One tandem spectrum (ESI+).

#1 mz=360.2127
69.0698 41 C5H9+
72.0807 45 C4H10N+
84.0807 38
86.0963 999 C5H12N+
129.1020 27
144.0805 37
145.0759 52 C9H9N2+
154.0649 73 C11H8N+
169.0758 86 C11H9N2+
171.0917 147 C11H11N2+
199.1804 242 C11H23N2O+
215.0815 92
227.1751 160 C12H23N2O2+
247.1289 60 C10H19N2O5+
314.1491 48
316.1654 30
ID: C16H30N3O6+; most likely C16H29N3O6 as [M+H]+. No structure assigned. Elutes at 3.3 min.
Chance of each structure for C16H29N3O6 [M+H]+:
Leu-Leu-Asp, CC(C)CC(N)C(=O)NC(CC(C)C)C(=O)NC(CC(=O)O)C(=O)O (12%)
Leu-Ile-Asp, CCC(C)C(NC(=O)C(N)CC(C)C)C(=O)NC(CC(=O)O)C(=O)O (3%)
other (85%)

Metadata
Species: Mus musculus
Mass spectrometer: Q Exactive
Preparation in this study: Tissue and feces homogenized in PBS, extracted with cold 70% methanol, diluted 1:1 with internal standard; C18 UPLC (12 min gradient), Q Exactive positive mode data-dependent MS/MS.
This injection: genotype: heterozygous Baat knockout; material: feces; extract: 70% methanol
Project: BAAT knockout mouse metabolome
Tags: Mouse, bile acid, BAAT
